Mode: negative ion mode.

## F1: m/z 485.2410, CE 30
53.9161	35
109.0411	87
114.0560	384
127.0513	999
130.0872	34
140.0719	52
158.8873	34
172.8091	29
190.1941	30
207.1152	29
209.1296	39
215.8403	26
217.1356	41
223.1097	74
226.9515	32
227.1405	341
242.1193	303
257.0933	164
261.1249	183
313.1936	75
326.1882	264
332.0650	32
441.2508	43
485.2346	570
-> Low-mass fragments fit 140.0719 C7H10NO2-, 127.0513 C5H7N2O2-, 114.0560 C5H8NO2-, 109.0411 C5H5N2O-. Candidate ion formulas, none certain: C25H33N4O6- 0.24. It comes off at 4.1 min.

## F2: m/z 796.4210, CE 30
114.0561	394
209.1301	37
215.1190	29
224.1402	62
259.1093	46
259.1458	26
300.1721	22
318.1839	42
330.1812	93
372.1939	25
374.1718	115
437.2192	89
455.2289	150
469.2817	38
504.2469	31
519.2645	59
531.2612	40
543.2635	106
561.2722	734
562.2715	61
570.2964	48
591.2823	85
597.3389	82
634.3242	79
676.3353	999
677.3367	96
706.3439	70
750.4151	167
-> Low-mass fragments fit 114.0561 C5H8NO2-. The spectrum may be mixed. It comes off at 4.0 min.

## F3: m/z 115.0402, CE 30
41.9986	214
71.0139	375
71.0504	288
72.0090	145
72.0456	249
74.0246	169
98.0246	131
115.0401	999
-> Ion C5H7O3-, likely [M-H]- of C5H8O3; structure open. It comes off at 4.1 min.

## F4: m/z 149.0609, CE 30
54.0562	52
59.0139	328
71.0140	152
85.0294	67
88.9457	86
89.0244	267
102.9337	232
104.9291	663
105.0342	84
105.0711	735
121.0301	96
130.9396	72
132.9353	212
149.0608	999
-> Ion C9H9O2-, likely [M-H]- of C9H10O2; structure open. It comes off at 4.1 min.

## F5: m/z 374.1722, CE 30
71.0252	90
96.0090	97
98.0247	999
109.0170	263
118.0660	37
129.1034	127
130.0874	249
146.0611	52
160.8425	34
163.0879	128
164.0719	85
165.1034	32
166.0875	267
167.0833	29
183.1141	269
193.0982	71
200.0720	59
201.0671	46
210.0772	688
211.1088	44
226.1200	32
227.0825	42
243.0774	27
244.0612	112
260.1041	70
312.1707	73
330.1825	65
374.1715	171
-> Ion C19H24N3O5-, likely [M-H]- of C19H25N3O5; structure open. Likely class: Carboxylic acids and derivatives. It comes off at 4.1 min.
Chance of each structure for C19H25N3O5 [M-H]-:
- CCC(C)C(NC(=O)CC1NC(=O)C(Cc2ccccc2)NC1=O)C(=O)O: 0.30
- CC(C)CC(NC(=O)CC1NC(=O)C(Cc2ccccc2)NC1=O)C(=O)O: 0.29
- not listed: 0.41
Assigned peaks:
- 71.0252 C2H3N2O-
- 96.0090 C4H2NO2-
- 98.0247 C4H4NO2-
- 109.0170 C5H3NO2-•
- 129.1034 C6H13N2O-
- 130.0874 C6H12NO2-
- 146.0611 C9H8NO-
- 163.0879 C9H11N2O-
- 164.0719 C9H10NO2-
- 166.0875 C9H12NO2-
- 183.1141 C9H15N2O2-
- 193.0982 C10H13N2O2-
- 200.0720 C12H10NO2-
- 201.0671 C11H9N2O2-
- 210.0772 C10H12NO4-
- 211.1088 C10H15N2O3-
- 227.0825 C13H11N2O2-
- 244.0612 C13H10NO4-
- 260.1041 C13H14N3O3-
- 330.1825 C18H24N3O3- (CO2 lost)
- 374.1715 precursor

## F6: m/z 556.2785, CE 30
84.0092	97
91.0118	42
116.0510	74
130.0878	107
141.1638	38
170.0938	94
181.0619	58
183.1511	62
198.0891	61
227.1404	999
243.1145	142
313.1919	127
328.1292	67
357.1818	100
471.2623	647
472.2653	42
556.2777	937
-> Ion C28H38N5O7-, likely [M-H]- of C28H39N5O7; structure open. It comes off at 4.1 min.
Chance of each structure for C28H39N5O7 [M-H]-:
- CC(C)CC(NC(=O)C1CCCN1C(=O)C(Cc1ccccc1)NC(=O)C1CCCN1C(=O)CNC=O)C(=O)O (in silico): 0.06
- CCC(C)C(NC(=O)C1CCCN1C(=O)C(Cc1ccccc1)NC(=O)C1CCCN1C(=O)CNC=O)C(=O)O (in silico): 0.04
- not listed: 0.90
Assigned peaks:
- 84.0092 C3H2NO2-
- 116.0510 C8H6N-
- 130.0878 C6H12NO2-
- 170.0938 C7H12N3O2-
- 181.0619 C8H9N2O3-
- 183.1511 C10H19N2O-
- 198.0891 C8H12N3O3-
- 227.1404 C11H19N2O3-
- 243.1145 C14H15N2O2-
- 313.1919 C19H25N2O2-
- 357.1818 C20H25N2O4-
- 471.2623 C25H35N4O5- (C3H3NO2 lost)
- 556.2777 precursor

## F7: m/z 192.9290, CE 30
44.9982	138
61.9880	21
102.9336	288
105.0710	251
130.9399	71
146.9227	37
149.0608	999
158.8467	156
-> Reads as inorganic or metal-containing ion. This scan alone may not settle the call. The spectrum may be mixed. It comes off at 4.1 min.

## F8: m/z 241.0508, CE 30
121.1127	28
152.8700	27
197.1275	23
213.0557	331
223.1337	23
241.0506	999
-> Ion C14H9O4-, likely [M-H]- of C14H10O4; structure open. This scan alone may not settle the call. It comes off at 4.1 min.
Chance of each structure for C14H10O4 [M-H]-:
- O=C1CCC(=O)c2c1c(O)c1ccccc1c2O: 0.34
- 2-ethyl-6-hydroxybenzo[g][1]benzofuran-4,5-dione, CCc1cc2c(o1)-c1cccc(O)c1C(=O)C2=O: 0.04
- not listed: 0.62
Assigned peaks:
- 213.0557 C13H9O3- (CO lost)
- 241.0506 precursor

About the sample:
Species: Lacticaseibacillus casei
Instrument: Thermo Orbitrap Exploris 120
Study design: Evolved and wild-type Lacticaseibacillus casei were exposed to hydrogen peroxide oxidative stress for 2 hours. Untargeted metabolomics compared the metabolic pathways of the two strains in positive and negative ion modes.
Genotype: wild type
Treatment: hydrogen peroxide oxidative stress
Material: bacterial cells
Method: negative ion mode, reversed phase
Dose: 1.5 mM
Time: 2 hours
Medium: MRS
Data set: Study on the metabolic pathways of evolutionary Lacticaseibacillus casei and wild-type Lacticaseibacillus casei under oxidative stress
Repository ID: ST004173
